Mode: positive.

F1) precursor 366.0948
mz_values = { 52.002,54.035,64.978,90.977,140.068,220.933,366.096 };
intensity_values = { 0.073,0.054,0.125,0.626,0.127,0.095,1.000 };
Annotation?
Tentative composition C18H17NNaO6+. This ion alone may not settle the call. Observed at 3.1 min.

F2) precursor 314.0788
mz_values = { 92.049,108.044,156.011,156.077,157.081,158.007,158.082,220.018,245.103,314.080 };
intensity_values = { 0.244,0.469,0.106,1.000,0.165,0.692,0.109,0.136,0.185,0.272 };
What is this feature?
No confident formula. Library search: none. Observed at 3.1 min.

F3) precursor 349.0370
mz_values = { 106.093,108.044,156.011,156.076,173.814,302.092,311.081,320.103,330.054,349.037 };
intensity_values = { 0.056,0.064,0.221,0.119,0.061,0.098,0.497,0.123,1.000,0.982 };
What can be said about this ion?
Tentative composition C12H14KN4O4S+. Some main peaks are unassigned, so the spectrum may be mixed. Observed at 3.1 min.

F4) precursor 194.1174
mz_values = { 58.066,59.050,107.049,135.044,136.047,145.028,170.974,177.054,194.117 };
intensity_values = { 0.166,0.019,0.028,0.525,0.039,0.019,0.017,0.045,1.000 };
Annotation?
Losses from the precursor: C3H9N to 135.044. [M]+ of C11H16NO2; best candidate, uncertain: (4-carboxyphenyl)methyl-trimethylazanium, C[N+](C)(C)Cc1ccc(C(=O)O)cc1. Observed at 3.2 min.
Possible structures for C11H16NO2 [M]+ (probability): (4-carboxyphenyl)methyl-trimethylazanium, C[N+](C)(C)Cc1ccc(C(=O)O)cc1 56%; (3-carboxyphenyl)methyl-trimethylazanium, C[N+](C)(C)Cc1cccc(C(=O)O)c1 6%; something else 38%

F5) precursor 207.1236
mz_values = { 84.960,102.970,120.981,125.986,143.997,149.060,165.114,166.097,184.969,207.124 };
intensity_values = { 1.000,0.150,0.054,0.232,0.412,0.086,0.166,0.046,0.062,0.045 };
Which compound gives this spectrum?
Losses from the precursor: C2H2O to 165.114. Tentative composition C10H15N4O+. The call may need more than this one scan. Some main peaks are unassigned, so the spectrum may be mixed. Observed at 3.2 min.

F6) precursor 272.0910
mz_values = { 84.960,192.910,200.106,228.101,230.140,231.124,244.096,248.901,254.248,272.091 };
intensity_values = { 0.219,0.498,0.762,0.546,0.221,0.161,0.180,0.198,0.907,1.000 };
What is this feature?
Losses from the precursor: CO to 244.096, CO2 to 228.101. Tentative composition C15H14NO4+. A better scan would help confirm this. Observed at 3.2 min.

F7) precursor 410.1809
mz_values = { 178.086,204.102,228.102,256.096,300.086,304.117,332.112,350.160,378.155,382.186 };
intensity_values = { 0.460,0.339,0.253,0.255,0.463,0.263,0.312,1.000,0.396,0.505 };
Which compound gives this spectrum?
Losses from the precursor: CO to 382.186, CH4O to 378.155, C2H4O2 to 350.160. Ion C20H28NO8+, likely [M+H]+ of C20H27NO8; structure open. Observed at 3.2 min.

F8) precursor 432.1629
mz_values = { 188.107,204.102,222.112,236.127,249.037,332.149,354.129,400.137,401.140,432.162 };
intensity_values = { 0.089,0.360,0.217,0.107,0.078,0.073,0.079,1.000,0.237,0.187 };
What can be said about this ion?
Losses from the precursor: CH4O to 400.137. Tentative composition C22H26NO8+. A better scan would help confirm this. Observed at 3.2 min.

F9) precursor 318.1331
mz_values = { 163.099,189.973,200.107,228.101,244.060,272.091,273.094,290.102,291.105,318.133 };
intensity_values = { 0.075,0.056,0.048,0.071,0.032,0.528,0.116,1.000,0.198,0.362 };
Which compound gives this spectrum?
Losses from the precursor: C2H4 to 290.102, C2H6O to 272.091. Ion C17H20NO5+, likely [M+H]+ of C17H19NO5; structure open. Observed at 3.2 min.

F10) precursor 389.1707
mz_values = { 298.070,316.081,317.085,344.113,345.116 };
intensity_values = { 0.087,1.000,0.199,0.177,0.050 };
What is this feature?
Losses from the precursor: C2H7N to 344.113. Tentative formulas, best first: C20H25N2O6+ 0.40. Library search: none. Observed at 3.2 min.

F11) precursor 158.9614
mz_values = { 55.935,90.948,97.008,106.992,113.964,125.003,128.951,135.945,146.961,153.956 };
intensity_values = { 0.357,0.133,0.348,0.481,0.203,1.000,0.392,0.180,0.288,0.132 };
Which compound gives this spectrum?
Likely inorganic or metal-containing ion. Observed at 3.3 min.

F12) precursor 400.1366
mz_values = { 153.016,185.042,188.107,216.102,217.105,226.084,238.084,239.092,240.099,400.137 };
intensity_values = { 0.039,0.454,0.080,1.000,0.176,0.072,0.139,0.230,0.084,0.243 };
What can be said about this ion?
Losses from the precursor: C6H10O5 to 238.084. Ion C19H23NNaO7+, likely [M+Na]+ of C19H23NO7; structure open. Observed at 3.3 min.

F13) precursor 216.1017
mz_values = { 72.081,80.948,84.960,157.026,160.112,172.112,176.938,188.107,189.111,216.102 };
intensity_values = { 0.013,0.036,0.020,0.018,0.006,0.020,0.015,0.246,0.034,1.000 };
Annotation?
Losses from the precursor: CO to 188.107. Ion C13H14NO2+, likely [M+H]+ of C13H13NO2; structure open. Observed at 3.3 min.

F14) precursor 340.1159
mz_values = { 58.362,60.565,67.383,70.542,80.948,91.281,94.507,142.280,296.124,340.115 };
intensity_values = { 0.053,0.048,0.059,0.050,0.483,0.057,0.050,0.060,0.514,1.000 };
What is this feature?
Tentative composition C17H19NNaO5+. This ion alone may not settle the call. Observed at 3.4 min.

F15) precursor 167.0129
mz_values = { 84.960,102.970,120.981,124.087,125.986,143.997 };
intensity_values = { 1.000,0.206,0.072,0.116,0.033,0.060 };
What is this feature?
Likely inorganic or metal-containing ion. Observed at 3.4 min.

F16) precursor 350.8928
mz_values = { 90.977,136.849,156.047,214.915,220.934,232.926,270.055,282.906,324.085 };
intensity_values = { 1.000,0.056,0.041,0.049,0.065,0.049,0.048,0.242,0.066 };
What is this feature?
Likely inorganic or metal-containing ion. Observed at 3.4 min.

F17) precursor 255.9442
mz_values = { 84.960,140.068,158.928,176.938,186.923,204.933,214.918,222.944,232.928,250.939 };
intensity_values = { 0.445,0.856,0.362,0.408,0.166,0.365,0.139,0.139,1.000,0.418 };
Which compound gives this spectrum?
Likely inorganic or metal-containing ion. Observed at 3.4 min.

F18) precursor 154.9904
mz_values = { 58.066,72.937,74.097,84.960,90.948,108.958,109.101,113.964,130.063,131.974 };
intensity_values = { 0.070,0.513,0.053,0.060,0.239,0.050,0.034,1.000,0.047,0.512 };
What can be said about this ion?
Likely inorganic or metal-containing ion. Observed at 3.4 min.

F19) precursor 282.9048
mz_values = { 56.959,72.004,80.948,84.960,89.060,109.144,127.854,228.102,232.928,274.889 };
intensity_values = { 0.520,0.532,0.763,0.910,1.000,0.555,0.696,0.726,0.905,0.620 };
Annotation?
Likely inorganic or metal-containing ion. Observed at 3.4 min.

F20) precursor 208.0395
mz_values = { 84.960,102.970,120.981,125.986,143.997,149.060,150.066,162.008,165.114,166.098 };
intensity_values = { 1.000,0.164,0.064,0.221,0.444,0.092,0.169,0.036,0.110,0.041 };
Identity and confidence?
Likely inorganic or metal-containing ion. Observed at 3.4 min.

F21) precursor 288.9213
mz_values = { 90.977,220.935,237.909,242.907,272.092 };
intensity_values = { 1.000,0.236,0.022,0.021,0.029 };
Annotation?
Likely inorganic or metal-containing ion. Observed at 3.5 min.

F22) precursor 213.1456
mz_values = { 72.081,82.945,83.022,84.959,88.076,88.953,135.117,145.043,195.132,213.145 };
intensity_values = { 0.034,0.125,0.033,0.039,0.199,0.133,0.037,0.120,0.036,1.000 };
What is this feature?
Ion formula C10H22NaO3+; adduct and structure open. This ion alone may not settle the call. Observed at 3.5 min.

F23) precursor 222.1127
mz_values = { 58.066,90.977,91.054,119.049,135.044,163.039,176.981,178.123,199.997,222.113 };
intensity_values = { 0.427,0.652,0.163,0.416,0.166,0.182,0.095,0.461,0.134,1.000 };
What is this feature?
Losses from the precursor: CO2 to 178.123, C3H9N to 163.039. Ion formula C12H16NO3+; adduct and structure open. Observed at 3.5 min.
Possible structures for C12H16NO3 [M]+ (probability): C[N+](C)(C)CC(=O)c1ccc(C(=O)O)cc1 (in silico) 9%; C[N+](C)(C)C(C(=O)O)C(=O)c1ccccc1 (in silico) 7%; something else 84%

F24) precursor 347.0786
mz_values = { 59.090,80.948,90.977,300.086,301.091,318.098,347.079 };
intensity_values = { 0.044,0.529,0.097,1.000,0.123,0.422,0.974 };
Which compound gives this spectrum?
Ion formula C13H16N4NaO4S+; adduct and structure open. This ion alone may not settle the call. Observed at 3.5 min.

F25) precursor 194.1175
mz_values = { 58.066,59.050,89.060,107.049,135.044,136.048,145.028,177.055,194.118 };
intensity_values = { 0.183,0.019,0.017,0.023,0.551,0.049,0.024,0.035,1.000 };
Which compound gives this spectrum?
Losses from the precursor: C3H9N to 135.044. [M]+ of C11H16NO2; best candidate, uncertain: (4-carboxyphenyl)methyl-trimethylazanium, C[N+](C)(C)Cc1ccc(C(=O)O)cc1. Observed at 3.5 min.
Possible structures for C11H16NO2 [M]+ (probability): (4-carboxyphenyl)methyl-trimethylazanium, C[N+](C)(C)Cc1ccc(C(=O)O)cc1 56%; (3-carboxyphenyl)methyl-trimethylazanium, C[N+](C)(C)Cc1cccc(C(=O)O)c1 6%; something else 38%

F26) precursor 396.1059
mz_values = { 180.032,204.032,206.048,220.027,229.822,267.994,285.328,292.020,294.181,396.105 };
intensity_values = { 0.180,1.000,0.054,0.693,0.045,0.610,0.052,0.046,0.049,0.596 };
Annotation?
Tentative composition C19H19NNaO7+. This ion alone may not settle the call. Some main peaks are unassigned, so the spectrum may be mixed. Observed at 3.5 min.

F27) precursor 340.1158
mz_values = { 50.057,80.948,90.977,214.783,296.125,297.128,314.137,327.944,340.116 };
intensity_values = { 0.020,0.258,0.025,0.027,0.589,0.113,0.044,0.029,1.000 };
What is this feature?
Losses from the precursor: CO2 to 296.125. Ion C17H19NNaO5+, likely [M+Na]+ of C17H19NO5; structure open. This ion alone may not settle the call. Observed at 3.5 min.

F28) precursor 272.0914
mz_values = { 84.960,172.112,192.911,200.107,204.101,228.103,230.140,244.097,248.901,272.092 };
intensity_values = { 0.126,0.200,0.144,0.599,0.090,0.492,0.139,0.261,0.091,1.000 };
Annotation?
Losses from the precursor: CO to 244.097, CO2 to 228.103. Tentative composition C15H14NO4+. Observed at 3.5 min.

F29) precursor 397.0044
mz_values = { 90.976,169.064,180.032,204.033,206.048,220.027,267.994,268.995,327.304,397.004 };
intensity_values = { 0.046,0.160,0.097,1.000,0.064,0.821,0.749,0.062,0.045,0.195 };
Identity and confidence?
Ion C14H11Cl2N6O2S+, likely [M+H]+ of C14H10Cl2N6O2S; structure open. Class: Benzene and substituted derivatives. Observed at 3.5 min.

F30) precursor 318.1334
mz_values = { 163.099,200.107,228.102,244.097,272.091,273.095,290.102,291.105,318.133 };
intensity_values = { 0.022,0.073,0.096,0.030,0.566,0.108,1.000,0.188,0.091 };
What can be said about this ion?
Losses from the precursor: C2H4 to 290.102, C2H6O to 272.091. Ion C17H20NO5+, likely [M+H]+ of C17H19NO5; structure open. Observed at 3.6 min.

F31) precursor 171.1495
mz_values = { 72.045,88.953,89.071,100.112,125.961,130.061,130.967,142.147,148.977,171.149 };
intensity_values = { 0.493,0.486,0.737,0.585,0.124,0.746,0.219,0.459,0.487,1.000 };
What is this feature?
Ion C9H19N2O+, likely [M+H]+ of C9H18N2O; structure open. Observed at 3.6 min.

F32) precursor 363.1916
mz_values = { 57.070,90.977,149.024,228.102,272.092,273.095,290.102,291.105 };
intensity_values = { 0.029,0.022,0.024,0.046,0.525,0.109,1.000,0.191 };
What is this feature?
Tentative formulas, best first: C19H27N2O5+ 0.12. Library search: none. Observed at 3.6 min.

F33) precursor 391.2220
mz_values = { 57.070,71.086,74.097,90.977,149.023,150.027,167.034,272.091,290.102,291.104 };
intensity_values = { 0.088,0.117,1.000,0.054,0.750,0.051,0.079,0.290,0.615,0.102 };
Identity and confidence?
Tentative composition C24H32NaO3+. This ion alone may not settle the call. Some main peaks are unassigned, so the spectrum may be mixed. Observed at 3.6 min.

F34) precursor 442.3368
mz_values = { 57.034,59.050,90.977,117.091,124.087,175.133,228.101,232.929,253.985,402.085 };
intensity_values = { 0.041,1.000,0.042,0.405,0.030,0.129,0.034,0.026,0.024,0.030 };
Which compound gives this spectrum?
Likely PPG (7), CC(O)COC(C)COC(C)COC(C)COC(C)COC(C)COC(C)CO (C21H44O8, [M+NH4]+). Class: Organooxygen compounds. Observed at 3.6 min.
Possible structures for C21H44O8 [M+NH4]+ (probability): PPG (7), CC(O)COC(C)COC(C)COC(C)COC(C)COC(C)COC(C)CO 84%; CC(O)COCC(C)OCC(C)OCC(C)OCC(C)OCC(C)OCC(C)O 3%; something else 13%

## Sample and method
Organism or sample type: Mus musculus
Instrument: Q Exactive
Preparation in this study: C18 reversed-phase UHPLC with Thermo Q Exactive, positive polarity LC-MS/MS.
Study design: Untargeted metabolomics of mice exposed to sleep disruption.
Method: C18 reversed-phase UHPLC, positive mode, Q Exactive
Run type: standard
Strain: C57BL/6N
Material: standard mix
Study: ONR MouseStudy
Accession: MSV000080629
